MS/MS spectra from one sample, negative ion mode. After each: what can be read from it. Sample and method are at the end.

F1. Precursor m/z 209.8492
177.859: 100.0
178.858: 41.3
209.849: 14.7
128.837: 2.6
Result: Reads as inorganic or metal-containing ion. This scan alone may not settle the call. Estimated probability 0.78. Eluted at 2035 s. Collision energy 21.5.

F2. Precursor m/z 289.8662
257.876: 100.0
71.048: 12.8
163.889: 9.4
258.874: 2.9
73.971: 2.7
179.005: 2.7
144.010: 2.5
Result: Reads as inorganic or metal-containing ion. Estimated probability 0.80. Eluted at 2035 s. Collision energy 21.5.

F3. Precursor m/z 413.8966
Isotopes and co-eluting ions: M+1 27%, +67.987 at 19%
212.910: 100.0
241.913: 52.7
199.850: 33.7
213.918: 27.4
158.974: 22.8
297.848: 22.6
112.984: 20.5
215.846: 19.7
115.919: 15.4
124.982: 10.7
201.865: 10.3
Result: Reads as inorganic or metal-containing ion. Estimated probability 0.80. Eluted at 2035 s. Collision energy 21.5.

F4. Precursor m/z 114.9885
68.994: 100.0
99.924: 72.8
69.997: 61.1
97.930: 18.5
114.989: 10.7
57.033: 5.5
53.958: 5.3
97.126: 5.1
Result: Reads as inorganic or metal-containing ion. This scan alone may not settle the call. Estimated probability 0.78. The spectrum may be mixed. Eluted at 2036 s. Collision energy 21.5.

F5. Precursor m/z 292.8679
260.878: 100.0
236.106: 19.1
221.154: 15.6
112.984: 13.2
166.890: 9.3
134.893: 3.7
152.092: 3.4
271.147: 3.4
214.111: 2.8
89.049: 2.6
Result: Reads as inorganic or metal-containing ion. Estimated probability 0.80. Eluted at 2036 s. Collision energy 21.5.

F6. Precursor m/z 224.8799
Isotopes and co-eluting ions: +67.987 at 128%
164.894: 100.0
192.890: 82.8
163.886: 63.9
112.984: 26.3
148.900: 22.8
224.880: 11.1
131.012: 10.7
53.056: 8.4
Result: Reads as inorganic or metal-containing ion. Estimated probability 0.80. Eluted at 2036 s. Collision energy 21.5.

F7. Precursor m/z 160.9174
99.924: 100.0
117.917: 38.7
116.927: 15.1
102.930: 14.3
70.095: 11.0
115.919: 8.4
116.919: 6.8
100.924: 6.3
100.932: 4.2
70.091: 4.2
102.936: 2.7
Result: Reads as inorganic or metal-containing ion. Estimated probability 0.80. The spectrum may be mixed. Eluted at 2037 s. Collision energy 21.5.

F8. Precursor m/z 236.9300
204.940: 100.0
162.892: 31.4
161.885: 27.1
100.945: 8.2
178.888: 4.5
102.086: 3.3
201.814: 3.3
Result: Reads as inorganic or metal-containing ion. Estimated probability 0.80. Eluted at 2037 s. Collision energy 21.5.

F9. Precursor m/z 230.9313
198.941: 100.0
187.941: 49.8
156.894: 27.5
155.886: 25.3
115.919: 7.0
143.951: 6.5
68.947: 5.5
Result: Reads as inorganic or metal-containing ion. Estimated probability 0.80. Eluted at 2037 s. Collision energy 21.5.

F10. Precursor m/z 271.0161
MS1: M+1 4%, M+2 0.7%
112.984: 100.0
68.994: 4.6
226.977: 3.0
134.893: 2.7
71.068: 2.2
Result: Reads as inorganic or metal-containing ion. Estimated probability 0.80. Eluted at 2038 s. Collision energy 21.5.

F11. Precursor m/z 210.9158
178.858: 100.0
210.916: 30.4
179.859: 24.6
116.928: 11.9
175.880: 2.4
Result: Reads as inorganic or metal-containing ion. Estimated probability 0.80. The spectrum may be mixed. Eluted at 2038 s. Collision energy 21.5.

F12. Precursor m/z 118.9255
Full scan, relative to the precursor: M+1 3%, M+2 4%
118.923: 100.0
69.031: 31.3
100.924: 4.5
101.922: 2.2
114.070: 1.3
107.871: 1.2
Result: Reads as inorganic or metal-containing ion. This scan alone may not settle the call. Estimated probability 0.78. Eluted at 2038 s. Collision energy 21.5.

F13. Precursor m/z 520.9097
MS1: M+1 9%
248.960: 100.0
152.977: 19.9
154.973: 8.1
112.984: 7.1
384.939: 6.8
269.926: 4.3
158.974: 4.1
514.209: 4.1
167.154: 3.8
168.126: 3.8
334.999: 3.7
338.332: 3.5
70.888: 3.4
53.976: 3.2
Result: Reads as inorganic or metal-containing ion. Estimated probability 0.80. Eluted at 2038 s. Collision energy 21.5.

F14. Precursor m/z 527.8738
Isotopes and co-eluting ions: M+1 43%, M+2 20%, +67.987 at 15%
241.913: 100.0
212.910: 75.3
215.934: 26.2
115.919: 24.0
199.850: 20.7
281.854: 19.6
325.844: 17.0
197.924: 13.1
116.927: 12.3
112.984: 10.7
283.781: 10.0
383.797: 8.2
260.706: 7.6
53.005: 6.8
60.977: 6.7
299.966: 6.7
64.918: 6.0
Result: Reads as inorganic or metal-containing ion. Estimated probability 0.80. Eluted at 2039 s. Collision energy 21.5.

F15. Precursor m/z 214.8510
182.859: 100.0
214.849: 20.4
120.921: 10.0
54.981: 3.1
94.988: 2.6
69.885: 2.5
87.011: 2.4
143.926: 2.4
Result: Reads as inorganic or metal-containing ion. This scan alone may not settle the call. Estimated probability 0.78. The spectrum may be mixed. Eluted at 2039 s. Collision energy 21.5.

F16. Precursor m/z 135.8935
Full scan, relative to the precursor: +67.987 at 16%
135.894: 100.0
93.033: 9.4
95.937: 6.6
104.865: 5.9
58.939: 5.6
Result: Reads as inorganic or metal-containing ion. Estimated probability 0.65. Eluted at 2039 s. Collision energy 21.5.

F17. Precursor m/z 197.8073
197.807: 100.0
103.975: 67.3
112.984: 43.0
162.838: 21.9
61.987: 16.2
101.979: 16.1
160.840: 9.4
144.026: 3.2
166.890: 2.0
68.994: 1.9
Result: Reads as inorganic or metal-containing ion. Estimated probability 0.80. The spectrum may be mixed. Eluted at 2040 s. Collision energy 21.5.

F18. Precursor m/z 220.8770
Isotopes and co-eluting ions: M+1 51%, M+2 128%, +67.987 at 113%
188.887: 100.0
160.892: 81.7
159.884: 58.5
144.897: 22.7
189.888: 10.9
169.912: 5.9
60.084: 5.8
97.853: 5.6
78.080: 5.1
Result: Reads as inorganic or metal-containing ion. Estimated probability 0.80. Eluted at 2040 s. Collision energy 21.5.

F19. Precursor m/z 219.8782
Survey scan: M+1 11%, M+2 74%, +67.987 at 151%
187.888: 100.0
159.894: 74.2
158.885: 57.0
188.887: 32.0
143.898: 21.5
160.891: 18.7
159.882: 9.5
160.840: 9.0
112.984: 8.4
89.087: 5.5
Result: Reads as inorganic or metal-containing ion. Estimated probability 0.80. Eluted at 2040 s. Collision energy 21.5.

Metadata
Organism: Solanum lycopersicum
MS platform: Thermo Q Exactive Plus Orbitrap
Study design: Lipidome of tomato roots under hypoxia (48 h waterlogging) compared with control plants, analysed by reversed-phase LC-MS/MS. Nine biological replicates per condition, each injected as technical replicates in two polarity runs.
This injection: strain: Moneymaker; material: roots; treatment: control (no waterlogging); extract: isopropanol/chloroform/methanol lipid extraction; method: C30 reversed phase, negative mode
Title: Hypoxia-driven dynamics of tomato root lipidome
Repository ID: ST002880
